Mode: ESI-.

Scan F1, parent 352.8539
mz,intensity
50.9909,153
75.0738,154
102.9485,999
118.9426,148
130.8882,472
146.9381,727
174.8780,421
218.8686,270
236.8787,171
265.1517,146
Likely inorganic or metal-containing ion. It comes off at 1.5 min. CE 35.

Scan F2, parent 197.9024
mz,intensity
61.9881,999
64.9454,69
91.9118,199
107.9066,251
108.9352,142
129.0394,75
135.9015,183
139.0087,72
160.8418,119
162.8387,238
Likely inorganic or metal-containing ion. The spectrum may be mixed. It comes off at 1.6 min. CE 35.

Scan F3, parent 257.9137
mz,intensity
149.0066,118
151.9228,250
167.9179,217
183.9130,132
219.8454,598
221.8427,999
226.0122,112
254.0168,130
Likely inorganic or metal-containing ion. The spectrum may be mixed. It comes off at 1.8 min. CE 35.

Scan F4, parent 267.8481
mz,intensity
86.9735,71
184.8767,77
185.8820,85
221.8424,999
Likely inorganic or metal-containing ion. It comes off at 1.9 min. CE 35.

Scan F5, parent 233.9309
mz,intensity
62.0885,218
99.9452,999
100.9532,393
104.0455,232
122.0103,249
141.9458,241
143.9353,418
Likely inorganic or metal-containing ion. It comes off at 2.0 min. CE 35.

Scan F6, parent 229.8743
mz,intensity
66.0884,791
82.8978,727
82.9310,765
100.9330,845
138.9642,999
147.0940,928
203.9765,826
Likely inorganic or metal-containing ion. It comes off at 2.3 min. CE 35.

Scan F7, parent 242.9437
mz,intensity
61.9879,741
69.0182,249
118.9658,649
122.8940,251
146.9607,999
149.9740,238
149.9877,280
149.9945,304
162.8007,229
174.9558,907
Likely inorganic or metal-containing ion. It comes off at 3.0 min. CE 35.

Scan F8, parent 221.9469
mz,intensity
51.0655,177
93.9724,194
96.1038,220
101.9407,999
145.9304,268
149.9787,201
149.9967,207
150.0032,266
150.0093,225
Likely inorganic or metal-containing ion. The spectrum may be mixed. It comes off at 3.7 min. CE 35.

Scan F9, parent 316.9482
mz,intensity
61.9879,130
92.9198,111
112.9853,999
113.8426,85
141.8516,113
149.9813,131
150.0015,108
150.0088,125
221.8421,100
Likely inorganic or metal-containing ion. It comes off at 4.3 min. CE 35.

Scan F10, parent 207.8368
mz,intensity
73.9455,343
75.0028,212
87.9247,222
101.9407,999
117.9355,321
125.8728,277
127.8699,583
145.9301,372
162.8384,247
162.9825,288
Likely inorganic or metal-containing ion. The spectrum may be mixed. It comes off at 4.6 min. CE 35.

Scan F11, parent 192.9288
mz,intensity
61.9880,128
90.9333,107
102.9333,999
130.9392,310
Likely inorganic or metal-containing ion. It comes off at 4.6 min. CE 35.

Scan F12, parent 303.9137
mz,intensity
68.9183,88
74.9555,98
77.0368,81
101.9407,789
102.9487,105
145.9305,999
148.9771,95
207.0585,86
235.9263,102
Likely inorganic or metal-containing ion. It comes off at 5.0 min. CE 35.

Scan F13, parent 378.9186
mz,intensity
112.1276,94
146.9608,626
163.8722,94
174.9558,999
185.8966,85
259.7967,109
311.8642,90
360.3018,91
Likely inorganic or metal-containing ion. It comes off at 5.9 min. CE 35.

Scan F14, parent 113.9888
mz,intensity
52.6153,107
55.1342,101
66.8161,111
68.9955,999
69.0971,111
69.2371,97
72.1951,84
Likely Trifluoroacetic acid, O=C(O)C(F)(F)F (C2HF3O2, [M-H]-). Class: Carboxylic acids and derivatives. The selected precursor is its M+1 isotope peak. It comes off at 6.2 min. CE 35.

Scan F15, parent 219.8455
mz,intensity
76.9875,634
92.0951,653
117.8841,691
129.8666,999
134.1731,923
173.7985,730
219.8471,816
Likely inorganic or metal-containing ion. It comes off at 6.8 min. CE 35.

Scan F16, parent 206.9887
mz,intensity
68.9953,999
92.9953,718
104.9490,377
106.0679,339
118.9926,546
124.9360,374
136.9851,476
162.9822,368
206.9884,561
Ion formula probably C5HF6O2-. It comes off at 8.4 min. CE 35.
Annotated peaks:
- 206.9884 C5HF6O2- (precursor)
- 162.9822 C3F5O2- (loss of C2HF)
- 136.9851 C4F3O2- (loss of CHF3)
- 118.9926 C2F5- (loss of C3HFO2)
- 92.9953 C3F3-
- 68.9953 CF3-
Candidates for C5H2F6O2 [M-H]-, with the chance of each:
- Hexafluoroacetylacetone, O=C(CC(=O)C(F)(F)F)C(F)(F)F: 0.43
- 1,1,1,5,5,5-hexafluoro-4-hydroxypent-3-en-2-one, O=C(C=C(O)C(F)(F)F)C(F)(F)F: 0.03
- none of these: 0.54

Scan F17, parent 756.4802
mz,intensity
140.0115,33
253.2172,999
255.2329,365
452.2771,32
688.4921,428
Formula candidates: C40H71NO10P-, score 0.33. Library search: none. It comes off at 9.8 min. CE 35.

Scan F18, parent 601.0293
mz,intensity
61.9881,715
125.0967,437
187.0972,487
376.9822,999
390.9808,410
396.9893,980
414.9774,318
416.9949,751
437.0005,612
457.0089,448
No confident formula. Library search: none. It comes off at 9.8 min. CE 35.

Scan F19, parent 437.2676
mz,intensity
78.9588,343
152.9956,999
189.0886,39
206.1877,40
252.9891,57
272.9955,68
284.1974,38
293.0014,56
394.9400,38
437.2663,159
Ion formula probably C21H42O7P-. Another ion of the same compound would help confirm this. It comes off at 10.5 min. CE 35.
Annotated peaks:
- 437.2663 C21H42O7P- (precursor)
- 152.9956 C3H6O5P-
- 78.9588 O3P-

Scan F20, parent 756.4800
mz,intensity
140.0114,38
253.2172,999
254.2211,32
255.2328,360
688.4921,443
Formula candidates: C42H66N3O9-, score 0.13. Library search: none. It comes off at 10.8 min. CE 35.

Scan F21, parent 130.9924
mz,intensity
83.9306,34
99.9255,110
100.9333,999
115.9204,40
Likely inorganic or metal-containing ion. The spectrum may be mixed. It comes off at 11.6 min. CE 35.

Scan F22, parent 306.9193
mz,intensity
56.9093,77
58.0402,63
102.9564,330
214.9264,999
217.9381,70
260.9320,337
Likely inorganic or metal-containing ion. The spectrum may be mixed. It comes off at 12.8 min. CE 35.

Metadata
Organism or sample type: Vibrio cholerae
Acquired on: Thermo Fusion Orbitrap
Method: rp neg
Material: bacterial cells
Strain: N16961 background
Sample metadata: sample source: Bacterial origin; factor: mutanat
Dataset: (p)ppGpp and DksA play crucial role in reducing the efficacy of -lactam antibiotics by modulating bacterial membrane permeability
